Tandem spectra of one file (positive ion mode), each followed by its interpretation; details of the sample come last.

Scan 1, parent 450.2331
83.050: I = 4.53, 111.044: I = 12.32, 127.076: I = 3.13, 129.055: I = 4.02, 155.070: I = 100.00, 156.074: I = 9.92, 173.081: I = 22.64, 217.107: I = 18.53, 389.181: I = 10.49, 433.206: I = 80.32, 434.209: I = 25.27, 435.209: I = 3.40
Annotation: [M+NH4]+ of C20H32O10, probably 1,4,7,14,17,20-hexaoxacyclohexacosane-8,13,21,26-tetrone, O=C1CCCCC(=O)OCCOCCOC(=O)CCCCC(=O)OCCOCCO1. Likely class: Carboxylic acids and derivatives. RT = 16 s.
Candidates for C20H32O10 [M+NH4]+, with the chance of each: 1,4,7,14,17,20-hexaoxacyclohexacosane-8,13,21,26-tetrone, O=C1CCCCC(=O)OCCOCCOC(=O)CCCCC(=O)OCCOCCO1 0.74 | not listed 0.26
Fragment ions: 83.050: C5H7O+ | 111.044: C6H7O2+ | 129.055: C6H9O3+ | 217.107: C10H17O5+ | 389.181: C18H29O9+ (C2H7NO lost) | 433.206: C20H33O10+ (NH3 lost)

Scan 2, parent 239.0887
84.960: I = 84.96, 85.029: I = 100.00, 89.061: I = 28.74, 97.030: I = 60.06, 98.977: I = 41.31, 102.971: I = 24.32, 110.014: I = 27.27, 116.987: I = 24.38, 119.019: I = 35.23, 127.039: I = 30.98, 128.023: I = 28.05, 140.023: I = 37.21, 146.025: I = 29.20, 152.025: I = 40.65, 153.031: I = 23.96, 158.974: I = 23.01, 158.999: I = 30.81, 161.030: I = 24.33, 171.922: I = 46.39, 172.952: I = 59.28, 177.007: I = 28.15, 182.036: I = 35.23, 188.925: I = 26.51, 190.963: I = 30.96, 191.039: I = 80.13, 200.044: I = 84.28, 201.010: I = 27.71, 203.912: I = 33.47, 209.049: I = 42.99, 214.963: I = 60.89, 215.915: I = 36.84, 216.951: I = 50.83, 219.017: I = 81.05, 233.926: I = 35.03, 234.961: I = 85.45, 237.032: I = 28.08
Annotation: Composition C10H16NaO5+; not identified further. Another ion of the same compound would help confirm this. Some main peaks are unassigned, so the spectrum may be mixed. RT = 17 s

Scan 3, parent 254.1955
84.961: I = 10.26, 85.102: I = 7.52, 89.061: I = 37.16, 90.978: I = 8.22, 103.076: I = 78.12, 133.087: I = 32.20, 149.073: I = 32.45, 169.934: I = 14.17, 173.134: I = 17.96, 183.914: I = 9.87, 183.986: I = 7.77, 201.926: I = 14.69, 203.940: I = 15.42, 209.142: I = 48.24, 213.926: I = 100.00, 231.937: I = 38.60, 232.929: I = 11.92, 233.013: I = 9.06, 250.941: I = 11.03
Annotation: Ion formula probably C11H28NO5+. Some main peaks are unassigned, so the spectrum may be mixed. RT = 14 s

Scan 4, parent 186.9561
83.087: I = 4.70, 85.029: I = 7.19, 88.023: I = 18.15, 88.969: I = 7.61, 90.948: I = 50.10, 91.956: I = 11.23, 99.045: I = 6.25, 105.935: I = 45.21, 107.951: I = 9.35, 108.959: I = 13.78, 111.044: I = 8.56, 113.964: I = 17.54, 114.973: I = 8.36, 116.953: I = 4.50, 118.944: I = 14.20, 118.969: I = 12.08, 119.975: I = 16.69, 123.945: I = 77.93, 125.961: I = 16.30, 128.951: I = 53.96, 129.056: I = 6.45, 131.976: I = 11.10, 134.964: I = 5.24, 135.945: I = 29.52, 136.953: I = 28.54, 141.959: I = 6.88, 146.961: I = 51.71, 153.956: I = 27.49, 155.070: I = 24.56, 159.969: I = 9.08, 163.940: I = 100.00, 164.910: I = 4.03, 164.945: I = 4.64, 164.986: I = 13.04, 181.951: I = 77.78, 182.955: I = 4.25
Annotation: Likely inorganic or metal-containing ion. RT = 15 s

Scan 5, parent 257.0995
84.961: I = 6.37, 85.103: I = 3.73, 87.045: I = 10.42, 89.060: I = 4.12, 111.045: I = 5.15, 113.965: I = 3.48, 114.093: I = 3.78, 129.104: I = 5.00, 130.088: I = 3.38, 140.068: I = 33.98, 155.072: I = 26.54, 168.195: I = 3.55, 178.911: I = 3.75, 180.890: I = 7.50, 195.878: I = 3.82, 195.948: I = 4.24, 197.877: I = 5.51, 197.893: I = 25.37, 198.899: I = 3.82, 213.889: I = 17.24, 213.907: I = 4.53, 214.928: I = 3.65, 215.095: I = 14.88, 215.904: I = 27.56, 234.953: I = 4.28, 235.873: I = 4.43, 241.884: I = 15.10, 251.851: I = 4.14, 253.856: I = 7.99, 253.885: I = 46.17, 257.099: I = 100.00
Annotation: By mass alone: 89.060 C4H9O2+, 87.045 C4H7O2+, 85.103 C6H13+. No confident formula. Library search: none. RT = 15 s

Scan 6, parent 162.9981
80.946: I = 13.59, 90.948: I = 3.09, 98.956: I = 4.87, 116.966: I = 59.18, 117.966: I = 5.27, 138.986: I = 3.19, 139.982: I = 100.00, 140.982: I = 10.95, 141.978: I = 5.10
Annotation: Likely inorganic or metal-containing ion. RT = 13 s

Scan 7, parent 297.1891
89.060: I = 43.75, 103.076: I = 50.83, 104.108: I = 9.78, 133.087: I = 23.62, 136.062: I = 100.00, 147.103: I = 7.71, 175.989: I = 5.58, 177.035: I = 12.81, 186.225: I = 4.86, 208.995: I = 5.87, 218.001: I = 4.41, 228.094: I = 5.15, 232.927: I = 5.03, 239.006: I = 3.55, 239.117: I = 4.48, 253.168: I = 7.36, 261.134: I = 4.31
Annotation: Ion formula probably C13H29O7+. RT = 16 s.
Fragment ions: 89.060: C4H9O2+ | 103.076: C5H11O2+ | 147.103: C7H15O3+

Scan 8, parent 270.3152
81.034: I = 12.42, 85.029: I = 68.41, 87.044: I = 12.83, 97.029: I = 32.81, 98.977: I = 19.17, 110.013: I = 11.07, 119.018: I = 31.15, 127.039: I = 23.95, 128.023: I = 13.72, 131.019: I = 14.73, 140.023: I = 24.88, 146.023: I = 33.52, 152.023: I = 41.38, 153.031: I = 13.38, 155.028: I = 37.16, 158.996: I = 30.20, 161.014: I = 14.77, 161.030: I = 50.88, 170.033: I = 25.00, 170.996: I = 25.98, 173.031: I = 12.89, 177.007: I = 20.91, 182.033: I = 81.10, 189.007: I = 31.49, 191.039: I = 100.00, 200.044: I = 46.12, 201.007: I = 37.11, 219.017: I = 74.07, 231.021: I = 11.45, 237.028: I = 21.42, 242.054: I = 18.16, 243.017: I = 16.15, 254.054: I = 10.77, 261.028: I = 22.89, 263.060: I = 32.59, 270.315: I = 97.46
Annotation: No confident formula. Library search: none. RT = 16 s

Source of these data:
Organism or sample type: Homo sapiens
Mass spectrometer: Q Exactive
Study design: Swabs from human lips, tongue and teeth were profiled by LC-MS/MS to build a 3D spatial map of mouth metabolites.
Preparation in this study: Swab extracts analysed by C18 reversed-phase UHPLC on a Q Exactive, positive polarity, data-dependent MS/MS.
Method: C18 RP-UHPLC, Q Exactive, positive mode
Material: mouth swab
Study: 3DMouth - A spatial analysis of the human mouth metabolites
